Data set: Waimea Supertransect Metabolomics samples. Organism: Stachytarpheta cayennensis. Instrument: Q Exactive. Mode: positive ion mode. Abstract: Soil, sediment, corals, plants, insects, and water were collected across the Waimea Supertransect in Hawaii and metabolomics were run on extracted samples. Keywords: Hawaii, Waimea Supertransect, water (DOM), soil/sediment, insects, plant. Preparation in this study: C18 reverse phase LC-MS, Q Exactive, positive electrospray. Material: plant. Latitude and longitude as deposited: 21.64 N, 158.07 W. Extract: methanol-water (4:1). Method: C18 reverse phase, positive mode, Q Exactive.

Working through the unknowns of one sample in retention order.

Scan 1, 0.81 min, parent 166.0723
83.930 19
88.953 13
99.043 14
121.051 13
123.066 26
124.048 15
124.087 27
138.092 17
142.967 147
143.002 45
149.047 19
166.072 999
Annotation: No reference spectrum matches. Formula: undetermined. Losses from the precursor: NH3 to 149.047, HNCO to 123.066.

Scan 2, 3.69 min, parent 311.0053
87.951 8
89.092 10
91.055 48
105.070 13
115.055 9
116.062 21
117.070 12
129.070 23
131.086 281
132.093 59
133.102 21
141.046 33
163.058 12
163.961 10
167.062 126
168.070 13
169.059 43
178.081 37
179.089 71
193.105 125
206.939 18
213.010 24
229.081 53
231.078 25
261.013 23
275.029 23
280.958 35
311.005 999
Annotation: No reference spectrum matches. Formula: undetermined.

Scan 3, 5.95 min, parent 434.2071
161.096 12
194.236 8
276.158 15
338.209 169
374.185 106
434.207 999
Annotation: Tentative composition C22H34ClNNaO4+.
Assigned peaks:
434.207 = precursor
374.185 = C20H30ClNNaO2+ (C2H4O2 lost)
276.158 = C14H23NNaO3+
161.096 = C11H13O+
Candidates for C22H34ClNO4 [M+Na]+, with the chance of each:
CC(=O)OC(CC=CCl)C(C)C(=O)C=CCCNC(=O)CCC=CC(C)(C)C: 22%
other: 78%

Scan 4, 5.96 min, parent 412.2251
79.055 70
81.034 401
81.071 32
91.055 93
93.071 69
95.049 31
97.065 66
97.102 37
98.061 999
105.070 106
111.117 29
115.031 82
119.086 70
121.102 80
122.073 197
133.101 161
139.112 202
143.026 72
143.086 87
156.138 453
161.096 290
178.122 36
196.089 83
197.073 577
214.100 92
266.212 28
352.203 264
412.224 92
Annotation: C22H35ClNO4+; most likely C22H34ClNO4 as [M+H]+. No structure assigned.
Assigned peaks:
412.224 = precursor
352.203 = C20H31ClNO2+ (C2H4O2 lost)
214.100 = C11H17ClNO+
197.073 = C11H14ClO+
196.089 = C11H15ClN+
161.096 = C11H13O+
156.138 = C9H18NO+
143.086 = C11H11+
143.026 = C7H8ClO+
139.112 = C9H15O+
133.101 = C10H13+
122.073 = C5H13ClN+
121.102 = C9H13+
119.086 = C9H11+
115.031 = C6H8Cl+
105.070 = C8H9+
98.061 = C5H8NO+
97.065 = C6H9O+
93.071 = C7H9+
91.055 = C7H7+
81.034 = C5H5O+
79.055 = C6H7+
Candidates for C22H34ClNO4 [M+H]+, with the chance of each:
CC(=O)OC(CC=CCl)C(C)C(=O)C=CCCNC(=O)CCC=CC(C)(C)C: 40%
other: 60%

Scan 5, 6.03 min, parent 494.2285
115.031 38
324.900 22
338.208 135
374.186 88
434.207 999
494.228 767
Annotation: Tentative composition C24H38ClNNaO6+.
Assigned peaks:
494.228 = precursor
434.207 = C22H34ClNNaO4+ (C2H4O2 lost)
374.186 = C20H30ClNNaO2+
338.208 = C20H29NNaO2+
